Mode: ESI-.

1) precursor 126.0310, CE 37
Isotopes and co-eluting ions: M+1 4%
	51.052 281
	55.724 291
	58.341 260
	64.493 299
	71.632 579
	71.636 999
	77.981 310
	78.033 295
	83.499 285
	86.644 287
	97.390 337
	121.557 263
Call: Tentative composition C4H4N3O2-. Some main peaks are unassigned, so the spectrum may be mixed. Retention 2869 s.

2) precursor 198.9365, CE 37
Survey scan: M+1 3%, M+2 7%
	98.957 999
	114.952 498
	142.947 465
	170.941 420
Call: Reads as inorganic or metal-containing ion. Estimated probability 0.80. Retention 2839 s.

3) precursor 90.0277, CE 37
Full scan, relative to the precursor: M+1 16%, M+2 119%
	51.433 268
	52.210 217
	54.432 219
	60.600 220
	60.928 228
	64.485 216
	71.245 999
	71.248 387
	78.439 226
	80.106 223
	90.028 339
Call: Tentative composition C3H5O3-. What was isolated is the M+1 isotope of that ion. Retention 2801 s.

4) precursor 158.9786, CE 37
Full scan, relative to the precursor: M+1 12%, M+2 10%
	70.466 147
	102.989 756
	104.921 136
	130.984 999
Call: Reads as magnesium adduct ion (MgC3H3O6-). This scan alone may not settle the call. Estimated probability 0.84. Retention 2880 s.

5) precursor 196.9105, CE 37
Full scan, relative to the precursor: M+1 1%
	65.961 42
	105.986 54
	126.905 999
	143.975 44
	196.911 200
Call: Reads as inorganic or metal-containing ion. Estimated probability 0.65. Retention 2831 s.

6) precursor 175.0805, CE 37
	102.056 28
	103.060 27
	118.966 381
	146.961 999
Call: Reads as inorganic or metal-containing ion. Estimated probability 0.80. The spectrum may be mixed. Retention 2786 s.

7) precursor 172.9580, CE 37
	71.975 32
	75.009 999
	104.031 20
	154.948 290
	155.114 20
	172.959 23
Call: No confident match or formula. The spectrum may be mixed. Retention 2807 s.

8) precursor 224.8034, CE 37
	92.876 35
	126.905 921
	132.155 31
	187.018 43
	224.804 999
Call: Reads as inorganic or metal-containing ion. Estimated probability 0.65. The spectrum may be mixed. Retention 2896 s.

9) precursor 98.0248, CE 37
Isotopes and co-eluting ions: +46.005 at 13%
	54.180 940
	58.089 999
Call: Tentative composition C4H4NO2-. This ion alone may not settle the call. Some main peaks are unassigned, so the spectrum may be mixed. Retention 2823 s.

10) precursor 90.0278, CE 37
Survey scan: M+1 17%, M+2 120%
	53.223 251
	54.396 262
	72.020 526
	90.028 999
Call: The ion is C3H5O3-. What was isolated is the M+1 isotope of that ion. Retention 2850 s.

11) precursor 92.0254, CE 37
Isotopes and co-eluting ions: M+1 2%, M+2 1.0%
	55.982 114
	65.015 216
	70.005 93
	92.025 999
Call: Likely formula C4H3N3 ([M-H]-, ion C4H2N3-). Estimated probability 0.89. Retention 2795 s.
Structure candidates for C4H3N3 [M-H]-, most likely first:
2-(aminomethylidene)propanedinitrile, N#CC(C#N)=CN (0.14)
1H-pyrazole-3-carbonitrile, N#Cc1cc[nH]n1 (0.04)
not listed (0.82)

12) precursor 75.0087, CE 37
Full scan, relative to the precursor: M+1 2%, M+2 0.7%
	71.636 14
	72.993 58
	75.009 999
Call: The ion is C2H3O3-. May be an in-source fragment. Retention 2820 s.

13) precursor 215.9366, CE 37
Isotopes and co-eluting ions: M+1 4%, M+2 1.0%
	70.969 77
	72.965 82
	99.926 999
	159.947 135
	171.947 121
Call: Reads as inorganic or metal-containing ion. Estimated probability 0.65. Retention 2900 s.

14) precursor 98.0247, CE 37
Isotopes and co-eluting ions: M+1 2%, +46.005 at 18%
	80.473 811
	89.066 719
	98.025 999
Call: Tentative composition C4H4NO2-. This ion alone may not settle the call. Some main peaks are unassigned, so the spectrum may be mixed. Retention 2875 s.

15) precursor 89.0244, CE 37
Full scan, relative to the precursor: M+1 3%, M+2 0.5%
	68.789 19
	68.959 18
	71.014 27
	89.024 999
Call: Tentatively Lactic acid, CC(O)C(=O)O (C3H6O3, [M-H]-). Retention 2800 s.

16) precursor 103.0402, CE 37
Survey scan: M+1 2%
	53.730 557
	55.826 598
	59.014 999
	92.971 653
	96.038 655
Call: The ion is C4H7O3-. Some main peaks are unassigned, so the spectrum may be mixed. Retention 2829 s.

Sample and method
Source: Mus musculus
Instrument: Thermo Q Exactive Plus Orbitrap
Treatment: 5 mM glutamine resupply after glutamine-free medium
Material: primary hepatocytes
Genotype: GLS2 knockout
Time: 60 min after glutamine
This injection: chromatography: Other; HILICpak VT50 2D column (150 mm x 2.0 mm, 5 µm particle size, Shodex, Japan)
Project: GLS2KO vs WT mouse hepatocytes
